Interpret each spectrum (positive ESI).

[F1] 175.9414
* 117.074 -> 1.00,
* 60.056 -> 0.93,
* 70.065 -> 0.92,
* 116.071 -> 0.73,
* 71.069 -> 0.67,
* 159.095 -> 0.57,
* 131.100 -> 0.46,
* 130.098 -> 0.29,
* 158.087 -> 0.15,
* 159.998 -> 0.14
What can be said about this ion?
No annotation. Elutes at 0.6 min.

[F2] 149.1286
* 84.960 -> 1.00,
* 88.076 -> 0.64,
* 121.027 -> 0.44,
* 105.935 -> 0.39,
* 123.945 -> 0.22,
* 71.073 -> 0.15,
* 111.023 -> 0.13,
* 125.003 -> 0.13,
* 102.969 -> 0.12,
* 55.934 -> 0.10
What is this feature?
Best ion formula, uncertain: C6H17N2O2+. This ion alone may not settle the call. Elutes at 0.7 min.

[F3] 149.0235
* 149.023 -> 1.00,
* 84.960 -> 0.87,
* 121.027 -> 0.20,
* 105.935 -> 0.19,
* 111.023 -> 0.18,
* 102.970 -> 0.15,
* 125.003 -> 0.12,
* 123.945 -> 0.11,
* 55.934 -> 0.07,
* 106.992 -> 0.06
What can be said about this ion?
Reads as inorganic or metal-containing ion. This scan alone may not settle the call. Elutes at 0.8 min.

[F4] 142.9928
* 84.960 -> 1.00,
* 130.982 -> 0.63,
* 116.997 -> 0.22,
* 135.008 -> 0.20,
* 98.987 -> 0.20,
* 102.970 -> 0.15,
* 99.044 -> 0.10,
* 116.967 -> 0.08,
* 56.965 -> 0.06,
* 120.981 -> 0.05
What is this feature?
Reads as inorganic or metal-containing ion. Elutes at 0.9 min.

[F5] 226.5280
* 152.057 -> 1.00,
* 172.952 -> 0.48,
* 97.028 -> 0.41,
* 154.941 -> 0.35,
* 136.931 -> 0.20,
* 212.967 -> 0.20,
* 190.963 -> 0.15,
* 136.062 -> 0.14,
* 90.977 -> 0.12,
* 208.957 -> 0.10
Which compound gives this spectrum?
Reads as inorganic or metal-containing ion. Elutes at 1.1 min.

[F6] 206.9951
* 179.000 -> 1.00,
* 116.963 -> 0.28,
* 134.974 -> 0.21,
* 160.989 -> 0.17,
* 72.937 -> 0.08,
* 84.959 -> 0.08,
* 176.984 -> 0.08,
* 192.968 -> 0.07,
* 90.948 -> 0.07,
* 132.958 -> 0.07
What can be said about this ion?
Probably not a sample metabolite as such: iron adduct ion, FeC5H11O5+. Elutes at 1.4 min.

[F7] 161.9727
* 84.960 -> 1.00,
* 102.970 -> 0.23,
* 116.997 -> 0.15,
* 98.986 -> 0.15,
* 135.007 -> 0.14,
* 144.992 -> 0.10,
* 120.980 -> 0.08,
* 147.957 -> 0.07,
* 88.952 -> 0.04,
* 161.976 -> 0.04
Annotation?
Reads as inorganic or metal-containing ion. Elutes at 1.5 min.

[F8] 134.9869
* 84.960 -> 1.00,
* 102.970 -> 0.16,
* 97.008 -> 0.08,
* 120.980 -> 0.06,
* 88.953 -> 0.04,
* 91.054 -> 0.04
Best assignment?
Reads as inorganic or metal-containing ion. Elutes at 1.6 min.

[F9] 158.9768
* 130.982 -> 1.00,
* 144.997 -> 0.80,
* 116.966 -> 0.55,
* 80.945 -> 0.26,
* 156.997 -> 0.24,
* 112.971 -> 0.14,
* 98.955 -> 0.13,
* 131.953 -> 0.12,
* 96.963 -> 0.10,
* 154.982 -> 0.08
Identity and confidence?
Reads as inorganic or metal-containing ion. Elutes at 2.5 min.

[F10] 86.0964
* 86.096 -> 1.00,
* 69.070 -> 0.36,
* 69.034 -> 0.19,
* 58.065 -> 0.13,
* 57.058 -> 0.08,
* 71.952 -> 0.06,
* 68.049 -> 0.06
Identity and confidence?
C5H12N+; most likely C5H11N as [M+H]+. No structure assigned. Elutes at 2.7 min.
Possible structures for C5H11N [M+H]+ (probability): pentan-2-imine, CCCC(C)=N: 0.15; Piperidine, C1CCNCC1: 0.10; none of these: 0.75
Peaks: 86.096 C5H12N+ precursor; 69.070 C5H9+ (NH3 lost); 58.065 C3H8N+ (C2H4 lost)

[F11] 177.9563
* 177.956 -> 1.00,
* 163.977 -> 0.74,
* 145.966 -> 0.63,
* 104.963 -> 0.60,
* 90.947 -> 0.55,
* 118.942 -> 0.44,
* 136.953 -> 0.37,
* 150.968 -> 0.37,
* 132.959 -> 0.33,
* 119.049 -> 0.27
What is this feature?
Reads as inorganic or metal-containing ion. Elutes at 3.1 min.

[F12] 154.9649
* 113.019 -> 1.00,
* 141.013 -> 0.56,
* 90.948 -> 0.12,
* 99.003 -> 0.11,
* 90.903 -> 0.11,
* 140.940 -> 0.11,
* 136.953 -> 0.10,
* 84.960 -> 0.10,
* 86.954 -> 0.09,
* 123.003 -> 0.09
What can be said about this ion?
Reads as inorganic or metal-containing ion. Elutes at 3.1 min.

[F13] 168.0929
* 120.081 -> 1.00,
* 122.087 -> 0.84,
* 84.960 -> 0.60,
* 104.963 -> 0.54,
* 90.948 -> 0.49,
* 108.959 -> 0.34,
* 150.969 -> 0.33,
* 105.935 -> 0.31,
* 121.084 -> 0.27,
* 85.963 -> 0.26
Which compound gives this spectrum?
Neutral losses: CH2O2 to 122.087. Elutes at 3.4 min.

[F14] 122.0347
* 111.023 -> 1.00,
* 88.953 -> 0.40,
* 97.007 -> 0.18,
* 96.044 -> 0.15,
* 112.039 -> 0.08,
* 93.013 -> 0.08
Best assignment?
Unknown. Elutes at 3.6 min.

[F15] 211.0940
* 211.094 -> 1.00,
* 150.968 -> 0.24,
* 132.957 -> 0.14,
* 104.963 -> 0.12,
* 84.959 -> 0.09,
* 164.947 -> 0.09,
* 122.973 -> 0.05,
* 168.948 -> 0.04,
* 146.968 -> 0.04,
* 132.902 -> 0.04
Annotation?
Reads as inorganic or metal-containing ion. Elutes at 4.2 min.

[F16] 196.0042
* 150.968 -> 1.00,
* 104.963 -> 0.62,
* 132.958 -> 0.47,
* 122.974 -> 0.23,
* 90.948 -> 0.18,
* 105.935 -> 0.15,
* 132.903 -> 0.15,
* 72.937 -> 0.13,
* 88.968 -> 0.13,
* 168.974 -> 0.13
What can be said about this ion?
Reads as inorganic or metal-containing ion. Elutes at 4.4 min.

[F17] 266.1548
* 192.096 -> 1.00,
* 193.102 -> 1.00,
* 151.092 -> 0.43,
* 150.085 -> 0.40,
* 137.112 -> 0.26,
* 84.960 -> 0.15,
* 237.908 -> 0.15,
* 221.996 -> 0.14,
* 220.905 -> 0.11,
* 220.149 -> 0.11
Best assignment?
Neutral losses: CH2O2 to 220.149, C5H7NO3 to 137.112. Elutes at 4.9 min.

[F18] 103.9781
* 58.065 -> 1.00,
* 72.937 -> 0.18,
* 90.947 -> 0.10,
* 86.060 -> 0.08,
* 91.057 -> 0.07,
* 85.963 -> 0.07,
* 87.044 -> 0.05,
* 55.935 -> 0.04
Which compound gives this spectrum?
No annotation. Elutes at 5.3 min.

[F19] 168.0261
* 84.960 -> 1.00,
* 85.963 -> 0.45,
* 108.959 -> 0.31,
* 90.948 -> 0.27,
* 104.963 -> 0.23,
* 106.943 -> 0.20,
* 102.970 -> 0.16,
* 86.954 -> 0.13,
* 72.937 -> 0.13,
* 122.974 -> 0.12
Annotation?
Reads as inorganic or metal-containing ion. Elutes at 5.4 min.

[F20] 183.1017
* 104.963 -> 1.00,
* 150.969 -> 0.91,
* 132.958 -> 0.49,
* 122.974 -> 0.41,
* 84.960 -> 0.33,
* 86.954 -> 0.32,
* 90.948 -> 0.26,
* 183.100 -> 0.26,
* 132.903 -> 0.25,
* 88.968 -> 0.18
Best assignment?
Best ion formula, uncertain: C10H15O3+. The call may need more than this one scan. Much of the strong signal is not assigned to this ion. Elutes at 5.8 min.

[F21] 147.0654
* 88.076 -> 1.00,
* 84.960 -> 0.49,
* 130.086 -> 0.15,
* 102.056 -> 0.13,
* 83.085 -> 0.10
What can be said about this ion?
No annotation. Elutes at 5.9 min.

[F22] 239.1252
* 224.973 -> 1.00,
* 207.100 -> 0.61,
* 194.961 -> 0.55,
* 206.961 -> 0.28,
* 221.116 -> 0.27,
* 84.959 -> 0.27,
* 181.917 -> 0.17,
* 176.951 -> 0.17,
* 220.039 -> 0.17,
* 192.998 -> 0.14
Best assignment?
Neutral losses: CH4O to 207.100. Elutes at 7.4 min.

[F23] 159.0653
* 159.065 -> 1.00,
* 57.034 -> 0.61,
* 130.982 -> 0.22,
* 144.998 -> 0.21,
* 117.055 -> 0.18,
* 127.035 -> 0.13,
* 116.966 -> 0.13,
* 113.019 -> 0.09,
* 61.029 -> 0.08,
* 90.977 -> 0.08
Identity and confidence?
The ion is C7H11O4+. Possibly formed in the source. Elutes at 7.4 min.

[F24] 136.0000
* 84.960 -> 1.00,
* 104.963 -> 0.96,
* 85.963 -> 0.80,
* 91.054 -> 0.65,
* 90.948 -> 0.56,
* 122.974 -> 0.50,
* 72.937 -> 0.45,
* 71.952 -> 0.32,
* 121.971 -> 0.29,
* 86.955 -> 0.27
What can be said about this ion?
Reads as inorganic or metal-containing ion. Elutes at 7.5 min.

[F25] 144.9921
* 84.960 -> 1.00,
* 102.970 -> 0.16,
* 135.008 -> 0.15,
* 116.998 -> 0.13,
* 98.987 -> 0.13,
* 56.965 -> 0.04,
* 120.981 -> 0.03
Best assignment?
Reads as inorganic or metal-containing ion. Elutes at 7.5 min.

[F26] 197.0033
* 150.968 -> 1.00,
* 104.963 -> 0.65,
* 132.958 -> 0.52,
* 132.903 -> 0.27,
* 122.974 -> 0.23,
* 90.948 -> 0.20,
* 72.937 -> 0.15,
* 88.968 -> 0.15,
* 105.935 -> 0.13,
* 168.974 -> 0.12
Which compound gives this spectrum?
Reads as inorganic or metal-containing ion. Elutes at 7.5 min.

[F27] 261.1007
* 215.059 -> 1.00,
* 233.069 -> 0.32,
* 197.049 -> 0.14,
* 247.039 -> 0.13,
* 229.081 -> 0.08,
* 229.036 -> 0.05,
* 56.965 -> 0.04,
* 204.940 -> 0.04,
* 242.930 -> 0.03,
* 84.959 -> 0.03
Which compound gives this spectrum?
Neutral losses: C2H4 to 233.069, C2H6O to 215.059. Elutes at 7.8 min.

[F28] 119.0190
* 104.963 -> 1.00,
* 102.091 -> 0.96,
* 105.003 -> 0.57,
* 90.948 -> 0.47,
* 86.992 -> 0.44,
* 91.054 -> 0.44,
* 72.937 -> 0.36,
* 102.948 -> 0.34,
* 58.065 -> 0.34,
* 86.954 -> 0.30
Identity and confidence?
Neutral losses: CH4O to 86.992. Elutes at 8.3 min.

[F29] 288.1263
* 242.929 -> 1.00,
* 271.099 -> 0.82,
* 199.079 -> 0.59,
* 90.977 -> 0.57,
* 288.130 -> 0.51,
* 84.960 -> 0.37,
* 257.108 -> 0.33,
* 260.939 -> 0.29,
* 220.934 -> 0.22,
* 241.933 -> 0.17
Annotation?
Neutral losses: NH3 to 271.099. Elutes at 8.8 min.

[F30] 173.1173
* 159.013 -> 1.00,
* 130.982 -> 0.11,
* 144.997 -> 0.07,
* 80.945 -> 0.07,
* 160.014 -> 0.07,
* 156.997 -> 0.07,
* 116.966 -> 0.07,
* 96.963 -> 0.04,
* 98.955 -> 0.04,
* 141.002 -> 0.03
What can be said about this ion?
Best ion formula, uncertain: C9H17O3+. Possibly formed in the source. Much of the strong signal is not assigned to this ion. Elutes at 9.2 min.

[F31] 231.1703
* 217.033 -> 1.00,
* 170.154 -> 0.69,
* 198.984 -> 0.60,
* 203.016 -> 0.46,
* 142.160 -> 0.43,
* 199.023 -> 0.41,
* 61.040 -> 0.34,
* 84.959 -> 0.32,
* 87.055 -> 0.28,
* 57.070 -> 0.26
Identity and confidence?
Unassigned. Elutes at 9.4 min.

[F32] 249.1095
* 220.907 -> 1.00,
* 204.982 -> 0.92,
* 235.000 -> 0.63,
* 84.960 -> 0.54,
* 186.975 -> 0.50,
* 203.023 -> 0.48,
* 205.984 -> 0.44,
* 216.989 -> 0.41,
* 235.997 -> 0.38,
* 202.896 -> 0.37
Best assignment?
Unassigned. Elutes at 9.5 min.

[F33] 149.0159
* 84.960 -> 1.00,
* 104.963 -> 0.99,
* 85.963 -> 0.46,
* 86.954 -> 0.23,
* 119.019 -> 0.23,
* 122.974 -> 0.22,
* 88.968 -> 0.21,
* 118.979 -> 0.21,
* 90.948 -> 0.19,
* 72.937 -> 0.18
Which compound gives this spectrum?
Reads as inorganic or metal-containing ion. Elutes at 9.5 min.

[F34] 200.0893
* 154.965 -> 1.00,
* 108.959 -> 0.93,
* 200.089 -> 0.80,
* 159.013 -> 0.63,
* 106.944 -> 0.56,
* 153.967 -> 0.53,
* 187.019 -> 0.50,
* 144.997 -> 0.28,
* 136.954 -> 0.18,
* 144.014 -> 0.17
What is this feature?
Reads as inorganic or metal-containing ion. Elutes at 9.5 min.

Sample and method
Source: Mus musculus
Instrument: Q Exactive HF
Study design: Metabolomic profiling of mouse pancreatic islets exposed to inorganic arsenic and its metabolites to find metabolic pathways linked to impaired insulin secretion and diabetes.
Material: pancreatic islets
Dataset: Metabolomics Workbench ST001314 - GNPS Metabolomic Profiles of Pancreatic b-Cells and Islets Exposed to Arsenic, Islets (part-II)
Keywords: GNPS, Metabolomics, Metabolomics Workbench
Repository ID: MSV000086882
